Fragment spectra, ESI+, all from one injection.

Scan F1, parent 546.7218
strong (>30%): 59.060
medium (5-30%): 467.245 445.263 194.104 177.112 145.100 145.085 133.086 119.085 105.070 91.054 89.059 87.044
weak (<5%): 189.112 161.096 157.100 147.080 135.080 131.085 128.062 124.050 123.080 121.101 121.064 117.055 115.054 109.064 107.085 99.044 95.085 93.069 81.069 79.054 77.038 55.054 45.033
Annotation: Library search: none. Formula: undetermined. Fragments with one fitting formula: 119.085 C9H11+, 105.070 C8H9+, 91.054 C7H7+, 89.059 C4H9O2+, 87.044 C4H7O2+. Retention time: 500 s.

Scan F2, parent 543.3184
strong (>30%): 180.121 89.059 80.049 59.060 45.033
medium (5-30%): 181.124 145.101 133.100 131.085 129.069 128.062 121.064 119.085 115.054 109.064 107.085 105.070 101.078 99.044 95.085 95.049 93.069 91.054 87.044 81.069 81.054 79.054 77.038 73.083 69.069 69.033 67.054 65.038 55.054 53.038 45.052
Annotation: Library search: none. Formula: undetermined. Fragments with one fitting formula: 119.085 C9H11+, 107.085 C8H11+, 105.070 C8H9+, 91.054 C7H7+, 89.059 C4H9O2+, 87.044 C4H7O2+, 80.049 C5H6N+, 69.033 C4H5O+, 65.038 C5H5+. Often a marker: 91.054 (benzyl or tropylium), 89.059 (polyethylene glycol unit); isomers are possible. Retention time: 511 s.

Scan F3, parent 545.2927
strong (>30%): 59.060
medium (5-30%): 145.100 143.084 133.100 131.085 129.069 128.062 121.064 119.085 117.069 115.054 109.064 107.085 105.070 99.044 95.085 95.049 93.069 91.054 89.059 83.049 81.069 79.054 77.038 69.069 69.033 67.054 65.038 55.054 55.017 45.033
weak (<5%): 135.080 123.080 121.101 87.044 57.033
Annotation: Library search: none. Formula: undetermined. Fragments with one fitting formula: 119.085 C9H11+, 115.054 C9H7+, 107.085 C8H11+, 105.070 C8H9+, 95.049 C6H7O+, 91.054 C7H7+, 69.033 C4H5O+. Often a marker: 91.054 (benzyl or tropylium); isomers are possible. Retention time: 505 s.

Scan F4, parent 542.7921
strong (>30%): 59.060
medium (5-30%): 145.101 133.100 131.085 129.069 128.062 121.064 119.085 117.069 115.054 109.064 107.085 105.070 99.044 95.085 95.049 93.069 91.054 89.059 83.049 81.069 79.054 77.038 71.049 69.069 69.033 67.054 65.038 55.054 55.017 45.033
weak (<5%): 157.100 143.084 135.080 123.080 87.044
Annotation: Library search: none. Formula: undetermined. Fragments with one fitting formula: 119.085 C9H11+, 109.064 C7H9O+, 107.085 C8H11+, 105.070 C8H9+, 95.085 C7H11+, 91.054 C7H7+, 69.033 C4H5O+. Often a marker: 91.054 (benzyl or tropylium); isomers are possible. Retention time: 503 s.

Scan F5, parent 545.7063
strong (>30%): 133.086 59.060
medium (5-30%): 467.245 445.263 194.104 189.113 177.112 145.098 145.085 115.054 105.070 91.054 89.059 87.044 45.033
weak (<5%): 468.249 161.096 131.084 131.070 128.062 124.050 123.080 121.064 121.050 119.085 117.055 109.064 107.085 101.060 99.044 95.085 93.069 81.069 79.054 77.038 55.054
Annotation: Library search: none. Formula: undetermined. Fragments with one fitting formula: 115.054 C9H7+, 105.070 C8H9+, 91.054 C7H7+, 89.059 C4H9O2+, 87.044 C4H7O2+. Often a marker: 89.059 (polyethylene glycol unit); isomers are possible. Retention time: 498 s.

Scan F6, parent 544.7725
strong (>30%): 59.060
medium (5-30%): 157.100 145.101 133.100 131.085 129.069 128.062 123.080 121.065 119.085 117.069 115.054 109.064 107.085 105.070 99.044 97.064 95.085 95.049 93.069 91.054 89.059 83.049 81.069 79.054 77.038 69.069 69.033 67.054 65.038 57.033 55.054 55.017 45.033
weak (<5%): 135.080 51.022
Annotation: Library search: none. Formula: undetermined. Fragments with one fitting formula: 123.080 C8H11O+, 119.085 C9H11+, 107.085 C8H11+, 105.070 C8H9+, 91.054 C7H7+, 69.033 C4H5O+. Often a marker: 91.054 (benzyl or tropylium); isomers are possible. Retention time: 501 s.

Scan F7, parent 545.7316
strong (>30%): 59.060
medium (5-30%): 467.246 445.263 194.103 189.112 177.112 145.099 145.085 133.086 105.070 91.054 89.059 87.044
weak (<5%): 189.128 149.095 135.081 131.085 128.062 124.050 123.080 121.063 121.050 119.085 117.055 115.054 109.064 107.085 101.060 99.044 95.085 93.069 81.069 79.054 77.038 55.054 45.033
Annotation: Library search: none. Formula: undetermined. Fragments with one fitting formula: 105.070 C8H9+, 91.054 C7H7+, 89.059 C4H9O2+, 87.044 C4H7O2+. Often a marker: 89.059 (polyethylene glycol unit); isomers are possible. Retention time: 499 s.

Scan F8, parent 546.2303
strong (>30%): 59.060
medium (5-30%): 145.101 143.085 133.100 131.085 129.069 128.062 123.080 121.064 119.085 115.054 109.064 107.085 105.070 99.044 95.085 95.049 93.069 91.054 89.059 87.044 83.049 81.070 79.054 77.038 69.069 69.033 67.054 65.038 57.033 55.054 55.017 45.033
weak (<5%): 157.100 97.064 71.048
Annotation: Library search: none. Formula: undetermined. Fragments with one fitting formula: 123.080 C8H11O+, 119.085 C9H11+, 115.054 C9H7+, 107.085 C8H11+, 105.070 C8H9+, 95.049 C6H7O+, 91.054 C7H7+, 87.044 C4H7O2+, 81.070 C6H9+, 69.033 C4H5O+, 65.038 C5H5+. Often a marker: 91.054 (benzyl or tropylium); isomers are possible. Retention time: 507 s.

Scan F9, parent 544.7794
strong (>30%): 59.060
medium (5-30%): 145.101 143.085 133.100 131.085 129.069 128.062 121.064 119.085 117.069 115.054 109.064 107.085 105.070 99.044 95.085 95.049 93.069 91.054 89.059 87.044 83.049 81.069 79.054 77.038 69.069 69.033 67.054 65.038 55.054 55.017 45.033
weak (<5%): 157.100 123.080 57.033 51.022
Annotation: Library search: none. Formula: undetermined. Fragments with one fitting formula: 119.085 C9H11+, 115.054 C9H7+, 107.085 C8H11+, 105.070 C8H9+, 95.049 C6H7O+, 91.054 C7H7+, 89.059 C4H9O2+, 87.044 C4H7O2+, 81.069 C6H9+, 69.033 C4H5O+. Often a marker: 91.054 (benzyl or tropylium), 89.059 (polyethylene glycol unit); isomers are possible. Retention time: 501 s.

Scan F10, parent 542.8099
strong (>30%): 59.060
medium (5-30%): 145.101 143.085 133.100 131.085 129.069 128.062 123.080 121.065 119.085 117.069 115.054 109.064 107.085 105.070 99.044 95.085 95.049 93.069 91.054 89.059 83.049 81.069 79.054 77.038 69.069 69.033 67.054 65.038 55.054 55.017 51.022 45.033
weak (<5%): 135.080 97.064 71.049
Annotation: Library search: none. Formula: undetermined. Fragments with one fitting formula: 123.080 C8H11O+, 119.085 C9H11+, 109.064 C7H9O+, 107.085 C8H11+, 105.070 C8H9+, 95.049 C6H7O+, 91.054 C7H7+, 89.059 C4H9O2+, 83.049 C5H7O+, 81.069 C6H9+, 69.033 C4H5O+. Often a marker: 91.054 (benzyl or tropylium); isomers are possible. Retention time: 504 s.

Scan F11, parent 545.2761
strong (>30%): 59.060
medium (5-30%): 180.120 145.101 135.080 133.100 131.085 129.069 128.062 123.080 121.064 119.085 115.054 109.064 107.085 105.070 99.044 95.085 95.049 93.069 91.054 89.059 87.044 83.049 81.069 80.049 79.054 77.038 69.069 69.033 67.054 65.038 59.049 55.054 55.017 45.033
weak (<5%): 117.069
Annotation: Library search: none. Formula: undetermined. Fragments with one fitting formula: 123.080 C8H11O+, 119.085 C9H11+, 107.085 C8H11+, 105.070 C8H9+, 95.085 C7H11+, 91.054 C7H7+, 89.059 C4H9O2+, 87.044 C4H7O2+, 80.049 C5H6N+, 69.033 C4H5O+, 55.017 C3H3O+. Often a marker: 91.054 (benzyl or tropylium); isomers are possible. Retention time: 510 s.

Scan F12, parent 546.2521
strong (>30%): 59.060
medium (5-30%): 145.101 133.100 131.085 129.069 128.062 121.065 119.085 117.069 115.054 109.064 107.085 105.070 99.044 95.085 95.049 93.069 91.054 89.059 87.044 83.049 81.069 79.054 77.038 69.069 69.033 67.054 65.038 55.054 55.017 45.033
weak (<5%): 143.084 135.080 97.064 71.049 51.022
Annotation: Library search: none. Formula: undetermined. Fragments with one fitting formula: 119.085 C9H11+, 107.085 C8H11+, 105.070 C8H9+, 91.054 C7H7+, 87.044 C4H7O2+. Often a marker: 91.054 (benzyl or tropylium); isomers are possible. Retention time: 506 s.

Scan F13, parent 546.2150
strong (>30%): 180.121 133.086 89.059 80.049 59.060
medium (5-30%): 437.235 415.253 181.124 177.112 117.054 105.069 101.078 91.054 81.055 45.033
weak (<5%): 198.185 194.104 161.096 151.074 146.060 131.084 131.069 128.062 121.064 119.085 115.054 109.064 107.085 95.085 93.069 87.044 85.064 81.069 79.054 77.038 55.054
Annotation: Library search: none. Formula: undetermined. Fragments with one fitting formula: 117.054 C5H9O3+, 105.069 C8H9+, 91.054 C7H7+, 89.059 C4H9O2+, 80.049 C5H6N+. Often a marker: 89.059 (polyethylene glycol unit); isomers are possible. Retention time: 511 s.

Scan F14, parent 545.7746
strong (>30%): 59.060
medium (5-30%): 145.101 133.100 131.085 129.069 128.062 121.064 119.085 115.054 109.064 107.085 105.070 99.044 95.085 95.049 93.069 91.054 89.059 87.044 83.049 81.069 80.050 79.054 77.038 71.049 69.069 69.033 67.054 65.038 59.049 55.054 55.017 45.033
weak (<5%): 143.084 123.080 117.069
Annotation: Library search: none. Formula: undetermined. Fragments with one fitting formula: 119.085 C9H11+, 107.085 C8H11+, 105.070 C8H9+, 91.054 C7H7+, 87.044 C4H7O2+, 81.069 C6H9+, 80.050 C5H6N+, 69.033 C4H5O+. Often a marker: 91.054 (benzyl or tropylium); isomers are possible. Retention time: 509 s.

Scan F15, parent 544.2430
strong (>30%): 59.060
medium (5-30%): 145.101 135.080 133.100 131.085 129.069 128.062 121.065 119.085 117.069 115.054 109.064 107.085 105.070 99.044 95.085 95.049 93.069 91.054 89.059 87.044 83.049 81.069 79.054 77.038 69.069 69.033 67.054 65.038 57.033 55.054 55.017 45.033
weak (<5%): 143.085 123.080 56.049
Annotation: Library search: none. Formula: undetermined. Fragments with one fitting formula: 135.080 C9H11O+, 119.085 C9H11+, 107.085 C8H11+, 105.070 C8H9+, 95.049 C6H7O+, 91.054 C7H7+, 87.044 C4H7O2+, 69.033 C4H5O+. Often a marker: 91.054 (benzyl or tropylium); isomers are possible. Retention time: 505 s.

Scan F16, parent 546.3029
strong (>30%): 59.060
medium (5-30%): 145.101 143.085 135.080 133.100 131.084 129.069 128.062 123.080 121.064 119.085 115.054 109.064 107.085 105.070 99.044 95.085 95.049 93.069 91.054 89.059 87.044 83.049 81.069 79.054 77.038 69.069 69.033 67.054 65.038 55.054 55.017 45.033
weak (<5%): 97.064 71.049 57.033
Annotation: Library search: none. Formula: undetermined. Fragments with one fitting formula: 123.080 C8H11O+, 119.085 C9H11+, 115.054 C9H7+, 107.085 C8H11+, 105.070 C8H9+, 99.044 C5H7O2+, 91.054 C7H7+, 87.044 C4H7O2+, 81.069 C6H9+, 69.033 C4H5O+. Often a marker: 91.054 (benzyl or tropylium); isomers are possible. Retention time: 508 s.

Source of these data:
Species named by the depositors: Water
Study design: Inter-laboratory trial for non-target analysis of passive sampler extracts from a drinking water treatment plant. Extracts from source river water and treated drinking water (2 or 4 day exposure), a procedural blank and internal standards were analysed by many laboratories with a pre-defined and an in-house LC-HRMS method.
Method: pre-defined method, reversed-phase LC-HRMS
Material: river water passive sampler extract
